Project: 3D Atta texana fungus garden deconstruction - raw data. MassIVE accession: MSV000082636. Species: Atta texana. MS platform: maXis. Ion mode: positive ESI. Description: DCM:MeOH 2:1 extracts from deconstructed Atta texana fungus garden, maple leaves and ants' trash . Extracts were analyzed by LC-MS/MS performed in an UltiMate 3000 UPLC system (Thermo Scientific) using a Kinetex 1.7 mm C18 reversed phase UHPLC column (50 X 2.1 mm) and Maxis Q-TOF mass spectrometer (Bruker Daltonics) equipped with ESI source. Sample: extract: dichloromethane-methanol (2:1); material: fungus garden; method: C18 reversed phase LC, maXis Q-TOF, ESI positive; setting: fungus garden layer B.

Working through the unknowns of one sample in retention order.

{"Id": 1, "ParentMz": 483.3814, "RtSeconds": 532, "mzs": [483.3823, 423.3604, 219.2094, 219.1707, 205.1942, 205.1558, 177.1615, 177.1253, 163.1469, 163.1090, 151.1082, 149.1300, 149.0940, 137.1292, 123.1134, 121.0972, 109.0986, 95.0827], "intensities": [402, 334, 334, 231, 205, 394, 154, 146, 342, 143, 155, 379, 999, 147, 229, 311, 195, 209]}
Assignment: Composition C32H51O3+; not identified further. This scan alone may not settle the call. Some main peaks are unassigned, so the spectrum may be mixed.

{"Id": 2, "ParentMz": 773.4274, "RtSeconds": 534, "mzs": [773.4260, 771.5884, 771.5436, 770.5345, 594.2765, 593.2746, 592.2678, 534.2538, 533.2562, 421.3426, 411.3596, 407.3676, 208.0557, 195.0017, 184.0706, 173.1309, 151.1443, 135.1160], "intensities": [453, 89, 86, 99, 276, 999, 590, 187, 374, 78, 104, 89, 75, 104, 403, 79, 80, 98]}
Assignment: Fragments with one fitting formula: 135.1160 C10H15+. No formula scored well. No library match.

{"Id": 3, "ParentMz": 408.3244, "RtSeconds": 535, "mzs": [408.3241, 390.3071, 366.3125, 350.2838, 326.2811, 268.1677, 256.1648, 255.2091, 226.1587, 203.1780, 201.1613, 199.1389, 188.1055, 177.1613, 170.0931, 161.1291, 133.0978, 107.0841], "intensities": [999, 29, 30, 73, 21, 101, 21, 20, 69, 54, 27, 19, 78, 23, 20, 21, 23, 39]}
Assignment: Best ion formula, uncertain: C28H42NO+. This scan alone may not settle the call.
